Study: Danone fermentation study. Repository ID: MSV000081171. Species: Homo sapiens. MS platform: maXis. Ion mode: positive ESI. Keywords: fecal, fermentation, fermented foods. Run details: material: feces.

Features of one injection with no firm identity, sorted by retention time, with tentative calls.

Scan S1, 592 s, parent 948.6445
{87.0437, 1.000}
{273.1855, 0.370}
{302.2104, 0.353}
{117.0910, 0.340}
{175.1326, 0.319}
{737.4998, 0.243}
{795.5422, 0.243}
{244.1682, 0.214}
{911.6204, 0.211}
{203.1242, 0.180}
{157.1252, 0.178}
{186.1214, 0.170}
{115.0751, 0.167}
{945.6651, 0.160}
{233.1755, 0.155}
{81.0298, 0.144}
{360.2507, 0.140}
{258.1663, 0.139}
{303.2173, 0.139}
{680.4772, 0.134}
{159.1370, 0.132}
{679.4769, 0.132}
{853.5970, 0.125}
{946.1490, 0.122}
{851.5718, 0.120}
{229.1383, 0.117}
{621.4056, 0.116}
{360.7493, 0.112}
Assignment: Low-mass fragments fit 87.0437 C4H7O2+.

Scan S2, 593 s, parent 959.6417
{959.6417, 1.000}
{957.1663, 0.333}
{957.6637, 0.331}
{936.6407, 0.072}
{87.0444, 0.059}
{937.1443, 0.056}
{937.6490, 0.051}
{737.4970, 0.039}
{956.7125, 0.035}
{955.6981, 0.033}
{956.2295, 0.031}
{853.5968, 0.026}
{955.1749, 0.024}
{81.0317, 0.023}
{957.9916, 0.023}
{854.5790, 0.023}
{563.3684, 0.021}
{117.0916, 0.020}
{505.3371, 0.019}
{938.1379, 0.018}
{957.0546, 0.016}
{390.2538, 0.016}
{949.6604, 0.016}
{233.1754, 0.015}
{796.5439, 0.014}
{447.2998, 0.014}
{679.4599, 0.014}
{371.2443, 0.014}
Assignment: Low-mass fragments fit 117.0916 C6H13O2+, 87.0444 C4H7O2+.

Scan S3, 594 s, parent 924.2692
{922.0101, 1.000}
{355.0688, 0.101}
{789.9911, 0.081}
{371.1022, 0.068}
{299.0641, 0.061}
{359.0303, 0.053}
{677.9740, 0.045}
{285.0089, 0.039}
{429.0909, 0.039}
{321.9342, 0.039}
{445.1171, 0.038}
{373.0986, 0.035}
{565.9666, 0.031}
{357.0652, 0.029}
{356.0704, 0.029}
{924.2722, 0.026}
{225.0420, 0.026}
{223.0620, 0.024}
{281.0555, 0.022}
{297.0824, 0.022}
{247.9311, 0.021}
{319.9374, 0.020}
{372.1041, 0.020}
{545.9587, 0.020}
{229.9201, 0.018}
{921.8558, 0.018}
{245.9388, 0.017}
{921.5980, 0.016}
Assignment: Reads as siloxane background ion. This scan alone may not settle the call. Confidence 0.93.

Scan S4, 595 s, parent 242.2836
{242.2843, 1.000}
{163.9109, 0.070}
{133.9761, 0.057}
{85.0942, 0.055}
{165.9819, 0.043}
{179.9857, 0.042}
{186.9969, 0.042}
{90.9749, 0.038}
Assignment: Ion formula probably C16H36N+.

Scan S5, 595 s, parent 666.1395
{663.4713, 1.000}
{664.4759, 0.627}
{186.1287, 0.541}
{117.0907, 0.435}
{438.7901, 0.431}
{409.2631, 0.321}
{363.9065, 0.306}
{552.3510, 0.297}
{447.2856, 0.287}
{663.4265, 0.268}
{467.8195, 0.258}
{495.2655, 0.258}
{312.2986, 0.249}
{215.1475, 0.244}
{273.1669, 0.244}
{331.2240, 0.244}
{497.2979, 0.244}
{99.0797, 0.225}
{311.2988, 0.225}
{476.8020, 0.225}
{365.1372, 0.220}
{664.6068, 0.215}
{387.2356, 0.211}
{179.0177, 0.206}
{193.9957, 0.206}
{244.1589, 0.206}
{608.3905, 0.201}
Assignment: Reads as inorganic or metal-containing ion. This scan alone may not settle the call. Confidence 0.73.

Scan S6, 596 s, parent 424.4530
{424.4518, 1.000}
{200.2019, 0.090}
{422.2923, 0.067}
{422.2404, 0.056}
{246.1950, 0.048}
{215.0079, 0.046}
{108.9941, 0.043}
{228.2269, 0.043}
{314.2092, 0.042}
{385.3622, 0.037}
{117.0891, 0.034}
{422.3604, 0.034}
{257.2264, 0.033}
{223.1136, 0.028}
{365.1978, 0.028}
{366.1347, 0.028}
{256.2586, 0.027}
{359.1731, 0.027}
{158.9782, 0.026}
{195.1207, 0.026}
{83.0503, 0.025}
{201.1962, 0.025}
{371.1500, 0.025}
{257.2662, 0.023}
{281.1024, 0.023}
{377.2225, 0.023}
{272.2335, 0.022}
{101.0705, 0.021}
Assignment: Ion formula probably C28H58NO+. This scan alone may not settle the call.

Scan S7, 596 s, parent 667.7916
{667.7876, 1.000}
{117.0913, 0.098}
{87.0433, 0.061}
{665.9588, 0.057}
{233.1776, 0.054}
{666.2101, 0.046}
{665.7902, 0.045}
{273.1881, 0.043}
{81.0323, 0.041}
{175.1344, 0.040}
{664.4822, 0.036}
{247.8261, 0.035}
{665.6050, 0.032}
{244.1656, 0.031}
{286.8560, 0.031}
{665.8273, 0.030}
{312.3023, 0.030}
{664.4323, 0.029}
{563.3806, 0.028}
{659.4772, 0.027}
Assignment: Reads as inorganic or metal-containing ion. This scan alone may not settle the call. Confidence 0.78.

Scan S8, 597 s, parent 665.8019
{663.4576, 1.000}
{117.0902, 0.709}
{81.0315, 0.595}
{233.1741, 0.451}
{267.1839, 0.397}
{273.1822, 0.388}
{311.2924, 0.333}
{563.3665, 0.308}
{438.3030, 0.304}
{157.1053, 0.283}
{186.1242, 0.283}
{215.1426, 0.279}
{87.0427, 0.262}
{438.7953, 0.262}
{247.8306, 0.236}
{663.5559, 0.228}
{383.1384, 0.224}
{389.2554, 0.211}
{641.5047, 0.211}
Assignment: Reads as inorganic or metal-containing ion. This scan alone may not settle the call. Confidence 0.78.

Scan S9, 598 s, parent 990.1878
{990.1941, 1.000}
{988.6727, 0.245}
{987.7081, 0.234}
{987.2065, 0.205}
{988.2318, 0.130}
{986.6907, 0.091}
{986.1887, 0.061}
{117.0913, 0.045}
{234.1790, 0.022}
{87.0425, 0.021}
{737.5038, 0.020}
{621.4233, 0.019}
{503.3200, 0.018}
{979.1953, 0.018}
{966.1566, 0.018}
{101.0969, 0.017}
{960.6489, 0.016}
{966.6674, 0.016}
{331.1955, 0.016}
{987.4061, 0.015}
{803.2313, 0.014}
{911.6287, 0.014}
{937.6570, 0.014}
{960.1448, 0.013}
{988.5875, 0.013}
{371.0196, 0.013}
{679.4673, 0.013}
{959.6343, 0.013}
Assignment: Low-mass fragments fit 117.0913 C6H13O2+, 101.0969 C6H13O+.

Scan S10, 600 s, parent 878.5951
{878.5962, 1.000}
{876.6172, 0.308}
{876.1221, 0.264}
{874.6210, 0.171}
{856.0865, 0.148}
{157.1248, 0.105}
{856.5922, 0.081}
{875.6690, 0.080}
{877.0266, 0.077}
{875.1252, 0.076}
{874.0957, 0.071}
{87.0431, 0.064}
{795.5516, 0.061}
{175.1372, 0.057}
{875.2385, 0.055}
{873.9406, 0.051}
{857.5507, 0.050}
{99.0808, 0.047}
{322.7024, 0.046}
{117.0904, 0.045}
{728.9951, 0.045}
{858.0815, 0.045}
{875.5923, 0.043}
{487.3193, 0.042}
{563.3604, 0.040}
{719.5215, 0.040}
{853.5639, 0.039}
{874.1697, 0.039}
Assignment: Low-mass fragments fit 99.0808 C6H11O+, 87.0431 C4H7O2+.

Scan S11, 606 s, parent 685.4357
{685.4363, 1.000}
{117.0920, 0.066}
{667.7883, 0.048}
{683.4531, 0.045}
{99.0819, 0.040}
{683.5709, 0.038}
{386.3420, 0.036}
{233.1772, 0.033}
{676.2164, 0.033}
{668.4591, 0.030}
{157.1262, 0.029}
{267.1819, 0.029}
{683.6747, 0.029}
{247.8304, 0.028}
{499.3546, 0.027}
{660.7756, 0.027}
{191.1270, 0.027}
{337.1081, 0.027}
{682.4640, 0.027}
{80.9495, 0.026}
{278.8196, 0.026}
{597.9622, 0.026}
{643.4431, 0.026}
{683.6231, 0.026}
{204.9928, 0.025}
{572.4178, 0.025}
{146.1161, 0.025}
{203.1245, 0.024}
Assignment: Ion formula probably C42H63NaO4P+. This ion alone may not settle the call.

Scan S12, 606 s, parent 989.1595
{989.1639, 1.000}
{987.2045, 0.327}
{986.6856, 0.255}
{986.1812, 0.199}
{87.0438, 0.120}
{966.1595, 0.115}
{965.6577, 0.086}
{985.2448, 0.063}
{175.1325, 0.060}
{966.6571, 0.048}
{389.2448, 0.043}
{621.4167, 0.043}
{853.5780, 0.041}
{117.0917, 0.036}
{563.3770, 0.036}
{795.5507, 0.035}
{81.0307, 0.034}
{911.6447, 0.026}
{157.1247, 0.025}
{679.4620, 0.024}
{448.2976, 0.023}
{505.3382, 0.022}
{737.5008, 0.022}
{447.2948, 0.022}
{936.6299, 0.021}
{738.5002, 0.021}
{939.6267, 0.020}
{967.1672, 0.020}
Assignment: Low-mass fragments fit 117.0917 C6H13O2+, 87.0438 C4H7O2+.

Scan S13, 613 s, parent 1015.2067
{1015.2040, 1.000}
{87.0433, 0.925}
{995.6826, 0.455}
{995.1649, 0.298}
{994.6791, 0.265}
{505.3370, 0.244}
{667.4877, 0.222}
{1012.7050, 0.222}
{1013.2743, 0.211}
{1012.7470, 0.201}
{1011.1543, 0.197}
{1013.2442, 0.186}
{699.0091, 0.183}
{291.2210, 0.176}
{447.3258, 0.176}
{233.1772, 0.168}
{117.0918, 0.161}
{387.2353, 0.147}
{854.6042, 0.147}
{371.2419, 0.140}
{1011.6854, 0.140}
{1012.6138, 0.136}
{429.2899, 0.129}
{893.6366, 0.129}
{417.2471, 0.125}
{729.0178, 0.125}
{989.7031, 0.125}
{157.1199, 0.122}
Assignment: Low-mass fragments fit 117.0918 C6H13O2+, 87.0433 C4H7O2+.

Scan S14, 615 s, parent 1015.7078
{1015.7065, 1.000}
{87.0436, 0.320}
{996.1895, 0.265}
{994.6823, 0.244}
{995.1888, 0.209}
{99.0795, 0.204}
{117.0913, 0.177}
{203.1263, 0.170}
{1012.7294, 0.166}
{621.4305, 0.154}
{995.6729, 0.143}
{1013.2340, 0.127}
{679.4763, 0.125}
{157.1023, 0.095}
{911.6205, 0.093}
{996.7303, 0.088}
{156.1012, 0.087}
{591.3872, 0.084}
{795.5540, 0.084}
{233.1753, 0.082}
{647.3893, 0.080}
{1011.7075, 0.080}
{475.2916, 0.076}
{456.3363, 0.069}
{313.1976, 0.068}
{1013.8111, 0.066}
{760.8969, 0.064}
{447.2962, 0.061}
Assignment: Low-mass fragments fit 117.0913 C6H13O2+, 87.0436 C4H7O2+.

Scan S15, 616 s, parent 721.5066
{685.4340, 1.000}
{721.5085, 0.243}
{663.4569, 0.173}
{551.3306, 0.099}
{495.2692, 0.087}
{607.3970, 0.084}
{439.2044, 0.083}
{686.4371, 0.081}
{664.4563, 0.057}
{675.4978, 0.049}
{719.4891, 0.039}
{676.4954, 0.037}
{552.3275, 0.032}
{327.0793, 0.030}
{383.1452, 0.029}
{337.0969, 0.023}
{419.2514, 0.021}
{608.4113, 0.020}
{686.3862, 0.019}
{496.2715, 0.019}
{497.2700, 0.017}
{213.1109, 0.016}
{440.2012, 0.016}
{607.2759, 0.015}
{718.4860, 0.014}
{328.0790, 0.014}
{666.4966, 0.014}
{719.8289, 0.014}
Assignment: Ion formula probably C44H70N2O4P+. This ion alone may not settle the call. Much of the strong signal is not assigned to this ion.

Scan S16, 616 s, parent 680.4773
{663.4537, 1.000} <C42H64O4P+ (NH3 lost)>
{495.2700, 0.617}
{365.1359, 0.502}
{664.4545, 0.492}
{551.3279, 0.476} <C34H48O4P+>
{439.2018, 0.461} <C26H32O4P+>
{607.3935, 0.400} <C38H56O4P+ (C4H11N lost)>
{677.4081, 0.342}
{496.2696, 0.280}
{552.3328, 0.228}
{327.0776, 0.213} <C18H16O4P+>
{337.1033, 0.210}
{383.1418, 0.182} <C22H24O4P+>
{87.0438, 0.177}
{608.3934, 0.175}
{440.2105, 0.167} <C26H33O4P+•>
{366.1391, 0.112}
{384.1478, 0.111} <C22H25O4P+•>
{678.4205, 0.110}
{665.4633, 0.089}
{553.3426, 0.087} <C34H50O4P+>
{609.3978, 0.073}
{117.0902, 0.069}
{328.0766, 0.066}
{203.1301, 0.065}
{273.1894, 0.064}
{497.2737, 0.063}
{251.0428, 0.056}
Assignment: Likely Tris(2,4-di-tert-butylphenyl)phosphate, CC(C)(C)c1ccc(OP(=O)(Oc2ccc(C(C)(C)C)cc2C(C)(C)C)Oc2ccc(C(C)(C)C)cc2C(C)(C)C)c(C(C)(C)C)c1 (C42H63O4P, [M+NH4]+). Class: Organic phosphoric acids and derivatives. Confidence 0.79.
Structure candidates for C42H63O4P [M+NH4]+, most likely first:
Tris(2,4-di-tert-butylphenyl)phosphate, CC(C)(C)c1ccc(OP(=O)(Oc2ccc(C(C)(C)C)cc2C(C)(C)C)Oc2ccc(C(C)(C)C)cc2C(C)(C)C)c(C(C)(C)C)c1 (79%)
other (21%)

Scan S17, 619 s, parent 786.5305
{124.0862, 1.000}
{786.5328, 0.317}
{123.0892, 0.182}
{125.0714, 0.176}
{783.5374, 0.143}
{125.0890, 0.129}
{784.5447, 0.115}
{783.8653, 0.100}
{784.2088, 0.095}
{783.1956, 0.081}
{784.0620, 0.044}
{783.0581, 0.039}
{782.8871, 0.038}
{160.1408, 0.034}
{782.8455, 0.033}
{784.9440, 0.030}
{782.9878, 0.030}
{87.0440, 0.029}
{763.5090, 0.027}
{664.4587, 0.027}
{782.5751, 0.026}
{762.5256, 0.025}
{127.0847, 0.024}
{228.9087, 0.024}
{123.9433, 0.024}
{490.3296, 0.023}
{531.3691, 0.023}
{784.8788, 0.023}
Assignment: Low-mass fragments fit 125.0714 C6H9N2O+, 124.0862 C6H10N3+.

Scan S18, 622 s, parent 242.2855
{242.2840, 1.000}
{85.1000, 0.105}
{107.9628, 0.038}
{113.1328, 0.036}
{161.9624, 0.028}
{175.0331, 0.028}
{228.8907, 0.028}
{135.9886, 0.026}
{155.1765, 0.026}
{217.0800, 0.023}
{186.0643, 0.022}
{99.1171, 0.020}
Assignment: Composition C16H36N+; not identified further.

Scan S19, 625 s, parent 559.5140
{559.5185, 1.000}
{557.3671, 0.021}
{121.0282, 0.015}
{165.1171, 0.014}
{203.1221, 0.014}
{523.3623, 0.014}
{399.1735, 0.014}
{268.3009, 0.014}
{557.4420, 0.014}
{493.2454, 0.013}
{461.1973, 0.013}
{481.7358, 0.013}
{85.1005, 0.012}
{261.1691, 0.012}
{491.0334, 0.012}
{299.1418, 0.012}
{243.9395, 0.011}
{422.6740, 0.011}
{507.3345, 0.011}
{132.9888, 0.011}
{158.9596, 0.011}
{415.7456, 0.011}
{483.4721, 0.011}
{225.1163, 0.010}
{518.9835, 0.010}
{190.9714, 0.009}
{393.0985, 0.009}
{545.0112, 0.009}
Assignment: Ion formula probably C34H68N2NaO2+. This ion alone may not settle the call.
